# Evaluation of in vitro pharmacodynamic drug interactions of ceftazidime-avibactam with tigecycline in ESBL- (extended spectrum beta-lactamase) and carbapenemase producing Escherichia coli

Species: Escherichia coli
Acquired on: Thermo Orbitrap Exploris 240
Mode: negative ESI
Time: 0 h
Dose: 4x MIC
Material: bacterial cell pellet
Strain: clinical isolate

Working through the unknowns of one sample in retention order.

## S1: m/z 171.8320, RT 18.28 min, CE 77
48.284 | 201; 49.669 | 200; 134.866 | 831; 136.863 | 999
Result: Reads as inorganic or metal-containing ion. This scan alone may not settle the call.

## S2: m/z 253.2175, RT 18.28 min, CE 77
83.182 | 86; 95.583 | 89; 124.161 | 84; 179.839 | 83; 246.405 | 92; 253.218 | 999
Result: Composition C16H29O2-; not identified further. This scan alone may not settle the call.

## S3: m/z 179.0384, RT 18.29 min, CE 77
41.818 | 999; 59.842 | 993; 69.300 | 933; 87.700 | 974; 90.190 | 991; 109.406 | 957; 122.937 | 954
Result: Best ion formula, uncertain: C6H11O4S-. This scan alone may not settle the call. Some main peaks are unassigned, so the spectrum may be mixed.

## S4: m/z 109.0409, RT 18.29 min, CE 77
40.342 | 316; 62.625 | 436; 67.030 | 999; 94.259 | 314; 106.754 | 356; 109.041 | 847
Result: Composition C5H5N2O-; not identified further. This scan alone may not settle the call.

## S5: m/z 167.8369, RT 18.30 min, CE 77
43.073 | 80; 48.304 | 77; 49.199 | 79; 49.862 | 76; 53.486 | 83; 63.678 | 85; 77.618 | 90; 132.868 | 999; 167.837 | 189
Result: Reads as inorganic or metal-containing ion. This scan alone may not settle the call.

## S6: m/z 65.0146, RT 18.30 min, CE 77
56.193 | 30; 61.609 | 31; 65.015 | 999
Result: Composition C3HN2-; not identified further. This scan alone may not settle the call.

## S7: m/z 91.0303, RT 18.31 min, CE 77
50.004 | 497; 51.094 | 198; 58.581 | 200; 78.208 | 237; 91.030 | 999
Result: Composition C5H3N2-; not identified further. This scan alone may not settle the call.

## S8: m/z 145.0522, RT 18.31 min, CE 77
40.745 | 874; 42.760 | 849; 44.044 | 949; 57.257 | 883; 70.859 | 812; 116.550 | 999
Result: Best ion formula, uncertain: C7H5N4-. This scan alone may not settle the call. Some main peaks are unassigned, so the spectrum may be mixed.

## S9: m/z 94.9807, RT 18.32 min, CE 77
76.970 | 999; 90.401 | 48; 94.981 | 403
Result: Composition CH3O3S-; not identified further. This scan alone may not settle the call.
Candidates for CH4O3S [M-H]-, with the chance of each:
- Methanesulfonic acid, CS(=O)(=O)O 0.26
- C=S(=O)(O)O 0.06
- hydroxymethanesulfinic acid, O=S(O)CO 0.03
- something else 0.65
Annotated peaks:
- m/z 94.981 CH3O3S- precursor
- m/z 76.970 CHO2S-

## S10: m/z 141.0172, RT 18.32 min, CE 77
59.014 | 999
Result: Best ion formula, uncertain: C4H6NaO4-. Another ion of the same compound would help confirm this.
Annotated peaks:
- m/z 59.014 C2H3O2-

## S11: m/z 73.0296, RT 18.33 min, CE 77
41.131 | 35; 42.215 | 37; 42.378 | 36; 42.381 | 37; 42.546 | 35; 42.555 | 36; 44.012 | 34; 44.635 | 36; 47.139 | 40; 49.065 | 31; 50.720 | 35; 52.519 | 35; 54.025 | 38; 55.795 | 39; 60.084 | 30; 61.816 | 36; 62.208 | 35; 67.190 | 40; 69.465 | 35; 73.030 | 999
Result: Composition C3H5O2-; not identified further.

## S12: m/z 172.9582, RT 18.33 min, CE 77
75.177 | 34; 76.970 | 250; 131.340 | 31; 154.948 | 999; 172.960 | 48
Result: Best ion formula, uncertain: C2H5O5S2-. This scan alone may not settle the call.
Annotated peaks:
- m/z 172.960 C2H5O5S2- precursor
- m/z 154.948 C2H3O4S2-
- m/z 76.970 CHO2S-

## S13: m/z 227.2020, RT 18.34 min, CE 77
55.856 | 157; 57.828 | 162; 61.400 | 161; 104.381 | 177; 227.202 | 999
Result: Composition C14H27O2-; not identified further. This scan alone may not settle the call.

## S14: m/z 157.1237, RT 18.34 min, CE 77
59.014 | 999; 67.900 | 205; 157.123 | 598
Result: C9H17O2-; most likely C9H18O2 as [M-H]-. No structure assigned. This scan alone may not settle the call. The spectrum may be mixed.
Candidates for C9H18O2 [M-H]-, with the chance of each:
- Heptyl acetate, CCCCCCCOC(C)=O 0.26
- something else 0.74
Annotated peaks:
- m/z 157.123 C9H17O2- precursor
- m/z 59.014 C2H3O2-

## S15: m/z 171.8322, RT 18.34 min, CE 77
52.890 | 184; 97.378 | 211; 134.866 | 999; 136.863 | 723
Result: Reads as inorganic or metal-containing ion. This scan alone may not settle the call.

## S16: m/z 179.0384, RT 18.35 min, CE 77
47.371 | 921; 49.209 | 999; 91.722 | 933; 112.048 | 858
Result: Best ion formula, uncertain: C6H11O4S-. This scan alone may not settle the call. Some main peaks are unassigned, so the spectrum may be mixed.

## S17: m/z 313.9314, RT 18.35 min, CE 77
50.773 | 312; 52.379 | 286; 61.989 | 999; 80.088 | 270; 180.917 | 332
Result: Reads as inorganic or metal-containing ion. This scan alone may not settle the call.

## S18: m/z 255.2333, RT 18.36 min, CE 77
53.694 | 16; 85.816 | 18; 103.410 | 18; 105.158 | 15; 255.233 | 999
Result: Composition C16H31O2-; not identified further. This scan alone may not settle the call.

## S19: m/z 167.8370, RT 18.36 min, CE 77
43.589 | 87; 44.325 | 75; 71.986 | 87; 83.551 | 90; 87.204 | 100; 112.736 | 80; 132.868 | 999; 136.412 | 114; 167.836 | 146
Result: Reads as inorganic or metal-containing ion. This scan alone may not settle the call.

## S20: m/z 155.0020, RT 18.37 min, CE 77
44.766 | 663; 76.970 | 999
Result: Best ion formula, uncertain: C3H7O5S-. This scan alone may not settle the call.
Candidates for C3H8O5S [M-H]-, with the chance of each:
- methyl 2,2-dihydroxyethanesulfonate, COS(=O)(=O)CC(O)O 0.07
- 2-hydroxypropan-2-yl hydrogen sulfate, CC(C)(O)OS(=O)(=O)O 0.03
- something else 0.90
Annotated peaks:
- m/z 76.970 CHO2S-

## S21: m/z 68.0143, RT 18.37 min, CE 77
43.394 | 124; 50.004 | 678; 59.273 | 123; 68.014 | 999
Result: C3H2NO-; most likely C3H3NO as [M-H]-. No structure assigned. This scan alone may not settle the call.
Annotated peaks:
- m/z 68.014 C3H2NO- precursor
- m/z 50.004 C3N-

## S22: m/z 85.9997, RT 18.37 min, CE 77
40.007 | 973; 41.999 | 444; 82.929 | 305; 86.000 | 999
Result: Best ion formula, uncertain: CN3O2-.
